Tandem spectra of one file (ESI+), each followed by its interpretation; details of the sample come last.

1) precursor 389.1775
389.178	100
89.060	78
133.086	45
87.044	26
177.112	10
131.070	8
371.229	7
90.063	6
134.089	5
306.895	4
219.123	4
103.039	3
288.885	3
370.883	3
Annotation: Ion formula probably C16H30NaO9+. Another ion of the same compound would help confirm this. tR 119 s.
Assigned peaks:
- 389.178 precursor
- 219.123 C10H19O5+
- 131.070 C6H11O3+
- 103.039 C4H7O3+
- 89.060 C4H9O2+
- 87.044 C4H7O2+

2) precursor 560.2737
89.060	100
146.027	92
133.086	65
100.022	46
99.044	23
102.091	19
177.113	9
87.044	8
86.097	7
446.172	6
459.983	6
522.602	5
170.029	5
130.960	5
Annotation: By mass alone: 102.091 C5H12NO+, 99.044 C5H7O2+, 89.060 C4H9O2+, 87.044 C4H7O2+, 86.097 C5H12N+. Commonly read as 89.060 (polyethylene glycol unit), though other structures fit. tR 161 s.

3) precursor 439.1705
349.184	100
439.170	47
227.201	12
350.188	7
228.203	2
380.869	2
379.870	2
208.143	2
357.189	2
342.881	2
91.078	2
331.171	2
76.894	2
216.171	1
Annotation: Ion formula probably C16H33NaO10P+. Another ion of the same compound would help confirm this. tR 116 s.

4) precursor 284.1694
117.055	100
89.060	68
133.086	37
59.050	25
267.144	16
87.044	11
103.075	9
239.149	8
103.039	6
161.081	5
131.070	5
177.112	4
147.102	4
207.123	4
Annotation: [M+NH4]+ of C11H22O7; best candidate, uncertain: COC(=O)COCCOCCOCCOCCO. tR 115 s.
Assigned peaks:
- 267.144 C11H23O7+ (loss of NH3)
- 239.149 C10H23O6+ (loss of CH3NO)
- 131.070 C6H11O3+
- 117.055 C5H9O3+
- 103.075 C5H11O2+
- 103.039 C4H7O3+
- 89.060 C4H9O2+
- 87.044 C4H7O2+
- 59.050 C3H7O+
Structure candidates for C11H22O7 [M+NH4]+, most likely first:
- 0.66 COC(=O)COCCOCCOCCOCCO
- 0.34 other

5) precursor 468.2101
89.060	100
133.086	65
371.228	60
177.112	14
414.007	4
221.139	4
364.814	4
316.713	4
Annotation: [M+NH4]+ of C16H34O12S; best candidate, uncertain: O=S(=O)(O)OCCOCCOCCOCCOCCOCCOCCOCCO. Class: Organic sulfuric acids and derivatives. tR 121 s.
Assigned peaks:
- 371.228 C16H35O9+ (loss of H3NO3S)
- 89.060 C4H9O2+
Structure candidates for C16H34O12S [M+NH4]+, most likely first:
- 0.65 O=S(=O)(O)OCCOCCOCCOCCOCCOCCOCCOCCO
- 0.35 other

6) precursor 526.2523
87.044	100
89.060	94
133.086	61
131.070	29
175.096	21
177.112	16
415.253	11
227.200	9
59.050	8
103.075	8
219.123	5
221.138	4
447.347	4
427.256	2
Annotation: By mass alone: 131.070 C6H11O3+, 103.075 C5H11O2+, 89.060 C4H9O2+, 87.044 C4H7O2+, 59.050 C3H7O+. Commonly read as 89.060 (polyethylene glycol unit), though other structures fit. tR 134 s.

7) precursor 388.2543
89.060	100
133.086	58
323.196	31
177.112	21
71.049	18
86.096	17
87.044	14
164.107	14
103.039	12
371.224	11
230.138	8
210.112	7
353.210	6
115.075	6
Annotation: [M+NH4]+ of C16H34O9; probably Octaethylene glycol, OCCOCCOCCOCCOCCOCCOCCOCCO or a near isomer. Class: Organooxygen compounds. tR 132 s.
Assigned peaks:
- 210.112 C11H16NO3+
- 164.107 C10H14NO+
- 115.075 C6H11O2+
- 103.039 C4H7O3+
- 89.060 C4H9O2+
- 87.044 C4H7O2+
- 71.049 C4H7O+
Structure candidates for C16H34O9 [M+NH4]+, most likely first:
- 0.43 Octaethylene glycol, OCCOCCOCCOCCOCCOCCOCCOCCO
- 0.57 other

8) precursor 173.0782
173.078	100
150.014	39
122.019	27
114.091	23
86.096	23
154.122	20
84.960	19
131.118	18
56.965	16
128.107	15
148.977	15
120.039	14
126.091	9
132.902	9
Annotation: Not annotated. tR 137 s.

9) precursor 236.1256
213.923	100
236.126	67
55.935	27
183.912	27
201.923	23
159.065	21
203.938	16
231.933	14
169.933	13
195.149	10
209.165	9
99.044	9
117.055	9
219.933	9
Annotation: The ion is C11H19NNaO3+. Another ion of the same compound would help confirm this. Much of the strong signal is not assigned to this ion. tR 138 s.

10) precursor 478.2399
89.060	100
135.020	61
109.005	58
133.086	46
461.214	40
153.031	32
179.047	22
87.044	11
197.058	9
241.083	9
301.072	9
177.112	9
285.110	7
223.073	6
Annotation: Ion formula probably C20H36N3O10+. This scan alone may not settle the call. tR 135 s.
Assigned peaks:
- 461.214 C20H33N2O10+ (loss of NH3)
- 89.060 C4H9O2+
- 87.044 C4H7O2+

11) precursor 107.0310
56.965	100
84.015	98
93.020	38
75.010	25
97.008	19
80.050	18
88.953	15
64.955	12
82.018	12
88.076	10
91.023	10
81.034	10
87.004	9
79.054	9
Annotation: No confident match or formula. tR 117 s.

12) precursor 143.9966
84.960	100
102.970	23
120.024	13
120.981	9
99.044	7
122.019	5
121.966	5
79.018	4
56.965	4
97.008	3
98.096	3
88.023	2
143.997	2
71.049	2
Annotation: Likely inorganic or metal-containing ion. tR 157 s.

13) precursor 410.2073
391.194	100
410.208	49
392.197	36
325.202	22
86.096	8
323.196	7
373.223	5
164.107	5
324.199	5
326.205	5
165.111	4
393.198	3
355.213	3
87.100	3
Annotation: By mass alone: 164.107 C10H14NO+, 86.096 C5H12N+. tR 134 s.

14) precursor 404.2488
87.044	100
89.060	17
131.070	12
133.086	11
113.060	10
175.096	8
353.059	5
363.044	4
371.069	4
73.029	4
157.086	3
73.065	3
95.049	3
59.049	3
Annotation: Ion formula probably C16H38NO10+. Another ion of the same compound would help confirm this. tR 132 s.
Assigned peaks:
- 175.096 C8H15O4+
- 131.070 C6H11O3+
- 113.060 C6H9O2+
- 89.060 C4H9O2+
- 87.044 C4H7O2+
- 73.029 C3H5O2+

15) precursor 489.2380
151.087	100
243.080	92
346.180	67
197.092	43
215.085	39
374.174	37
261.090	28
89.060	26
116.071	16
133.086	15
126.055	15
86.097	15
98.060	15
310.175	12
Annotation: By mass alone: 151.087 C8H11N2O+, 126.055 C6H8NO2+, 116.071 C5H10NO2+, 98.060 C5H8NO+, 89.060 C4H9O2+, 86.097 C5H12N+. Commonly read as 89.060 (polyethylene glycol unit), 86.097 (leucine or isoleucine immonium), though other structures fit. tR 152 s.

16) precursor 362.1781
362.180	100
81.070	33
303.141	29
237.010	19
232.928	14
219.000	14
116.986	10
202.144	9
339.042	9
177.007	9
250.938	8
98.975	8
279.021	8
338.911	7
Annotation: The ion is C14H29NNaO8+. Another ion of the same compound would help confirm this. tR 140 s.

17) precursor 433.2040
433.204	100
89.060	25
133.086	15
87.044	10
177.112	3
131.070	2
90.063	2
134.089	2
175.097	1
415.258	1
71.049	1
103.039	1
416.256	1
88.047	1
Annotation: Ion formula probably C18H34NaO10+. Another ion of the same compound would help confirm this. tR 140 s.
Assigned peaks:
- 433.204 precursor
- 175.097 C8H15O4+
- 131.070 C6H11O3+
- 89.060 C4H9O2+
- 87.044 C4H7O2+

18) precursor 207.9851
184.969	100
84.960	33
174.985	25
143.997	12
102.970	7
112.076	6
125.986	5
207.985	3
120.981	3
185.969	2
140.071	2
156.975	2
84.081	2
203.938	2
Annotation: Likely inorganic or metal-containing ion. tR 159 s.

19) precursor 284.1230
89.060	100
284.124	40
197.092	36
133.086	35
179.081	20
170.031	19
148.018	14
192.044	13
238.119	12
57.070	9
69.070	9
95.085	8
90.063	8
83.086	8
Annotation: C12H18N3O5+; most likely C12H17N3O5 as [M+H]+. No structure assigned. This scan alone may not settle the call. tR 162 s.
Assigned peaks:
- 284.124 precursor
- 238.119 C11H16N3O3+ (loss of CH2O2)
- 197.092 C9H13N2O3+ (loss of C3H5NO2)
- 179.081 C9H11N2O2+
- 95.085 C7H11+
- 89.060 C4H9O2+
- 83.086 C6H11+
- 69.070 C5H9+
- 57.070 C4H9+

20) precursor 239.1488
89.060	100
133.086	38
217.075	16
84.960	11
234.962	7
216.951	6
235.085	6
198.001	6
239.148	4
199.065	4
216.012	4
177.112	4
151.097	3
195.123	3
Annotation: [M+H]+ of C10H22O6, probably pentaethylene glycol, OCCOCCOCCOCCOCCO. tR 160 s.
Assigned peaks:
- 239.148 precursor
- 89.060 C4H9O2+
Structure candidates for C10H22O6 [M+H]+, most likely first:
- 0.86 pentaethylene glycol, OCCOCCOCCOCCOCCO
- 0.14 other

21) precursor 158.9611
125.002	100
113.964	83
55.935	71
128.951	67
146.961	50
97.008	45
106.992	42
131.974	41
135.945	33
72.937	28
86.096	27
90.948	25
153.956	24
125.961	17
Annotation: Likely inorganic or metal-containing ion. tR 138 s.

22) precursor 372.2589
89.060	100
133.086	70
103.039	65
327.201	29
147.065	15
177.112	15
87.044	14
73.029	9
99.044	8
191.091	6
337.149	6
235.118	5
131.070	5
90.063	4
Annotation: C16H38NO8+; most likely C16H34O8 as [M+NH4]+. No structure assigned. tR 119 s.
Assigned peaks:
- 327.201 C14H31O8+ (loss of C2H7N)
- 191.091 C8H15O5+
- 147.065 C6H11O4+
- 131.070 C6H11O3+
- 103.039 C4H7O3+
- 99.044 C5H7O2+
- 89.060 C4H9O2+
- 87.044 C4H7O2+
- 73.029 C3H5O2+
Structure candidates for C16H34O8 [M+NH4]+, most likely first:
- 0.13 CCOCCOCCOCCOCCOCCOCCOCCO
- 0.87 other

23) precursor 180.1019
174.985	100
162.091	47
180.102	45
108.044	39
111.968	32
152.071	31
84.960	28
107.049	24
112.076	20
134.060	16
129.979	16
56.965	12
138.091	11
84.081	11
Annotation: C10H14NO2+; most likely C10H13NO2 as [M+H]+. No structure assigned. tR 115 s.
Assigned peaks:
- 180.102 precursor
- 162.091 C10H12NO+ (loss of H2O)
- 152.071 C8H10NO2+ (loss of C2H4)
- 138.091 C8H12NO+ (loss of C2H2O)
- 134.060 C8H8NO+ (loss of C2H6O)
- 112.076 C6H10NO+ (loss of C4H4O)
- 108.044 C6H6NO+ (loss of C4H8O)
- 107.049 C7H7O+ (loss of C3H7NO)
- 84.081 C5H10N+ (loss of C5H4O2)
Structure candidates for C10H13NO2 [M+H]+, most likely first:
- 0.13 phenacetin, CCOc1ccc(NC(C)=O)cc1
- 0.87 other

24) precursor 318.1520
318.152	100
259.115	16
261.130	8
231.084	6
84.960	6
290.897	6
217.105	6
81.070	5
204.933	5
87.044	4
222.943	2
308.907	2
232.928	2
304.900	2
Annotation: Ion formula probably C18H24NO2S+. tR 113 s.
Assigned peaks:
- 318.152 precursor
- 261.130 C16H21OS+ (loss of C2H3NO)
- 259.115 C16H19OS+ (loss of C2H5NO)
- 231.084 C14H15OS+ (loss of C4H9NO)
- 217.105 C14H17S+
- 87.044 C4H7O2+
- 81.070 C6H9+

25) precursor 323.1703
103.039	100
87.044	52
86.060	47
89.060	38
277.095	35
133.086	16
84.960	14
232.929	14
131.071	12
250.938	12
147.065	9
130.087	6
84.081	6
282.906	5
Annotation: Ion formula probably C14H27O8+. Another ion of the same compound would help confirm this. tR 116 s.
Assigned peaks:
- 147.065 C6H11O4+
- 131.071 C6H11O3+
- 103.039 C4H7O3+
- 89.060 C4H9O2+
- 87.044 C4H7O2+

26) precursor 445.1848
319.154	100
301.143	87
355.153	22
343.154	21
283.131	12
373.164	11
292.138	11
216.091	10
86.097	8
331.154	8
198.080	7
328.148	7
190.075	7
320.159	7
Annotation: C24H29O8+; most likely C24H32O10 as [M+H-2H2O]+. No structure assigned. tR 131 s.
Assigned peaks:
- 373.164 C21H25O6+ (loss of C3H4O2)
- 355.153 C21H23O5+ (loss of C3H6O3)
- 343.154 C20H23O5+
- 331.154 C19H23O5+
- 319.154 C18H23O5+
- 301.143 C18H21O4+
- 283.131 C18H19O3+
Structure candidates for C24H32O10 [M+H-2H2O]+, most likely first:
- 0.33 CC1CCCC(=O)CCCC=Cc2cc(OC3OC(CO)C(O)C(O)C3O)cc(O)c2C(=O)O1
- 0.15 CC1CCCC(=O)CCCC=Cc2cc(O)cc(OC3OC(CO)C(O)C(O)C3O)c2C(=O)O1
- 0.52 other

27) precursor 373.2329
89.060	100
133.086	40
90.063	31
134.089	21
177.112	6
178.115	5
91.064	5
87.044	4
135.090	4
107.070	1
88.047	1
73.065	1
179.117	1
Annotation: By mass alone: 89.060 C4H9O2+. Commonly read as 89.060 (polyethylene glycol unit), though other structures fit. tR 143 s.

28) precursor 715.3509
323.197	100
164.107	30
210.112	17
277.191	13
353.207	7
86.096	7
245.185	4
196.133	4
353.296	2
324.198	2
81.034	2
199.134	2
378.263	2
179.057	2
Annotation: By mass alone: 164.107 C10H14NO+, 86.096 C5H12N+. tR 115 s.

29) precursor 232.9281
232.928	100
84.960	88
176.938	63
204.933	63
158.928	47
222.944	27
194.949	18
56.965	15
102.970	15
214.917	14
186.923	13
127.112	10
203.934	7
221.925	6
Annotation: Likely inorganic or metal-containing ion. tR 113 s.

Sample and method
Organism or sample type: Homo sapiens
Acquired on: Q Exactive
Study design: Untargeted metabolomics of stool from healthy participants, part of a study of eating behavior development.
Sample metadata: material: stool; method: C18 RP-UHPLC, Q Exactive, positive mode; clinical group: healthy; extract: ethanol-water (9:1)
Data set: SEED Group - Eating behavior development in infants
Tags: Metabolomics
Repository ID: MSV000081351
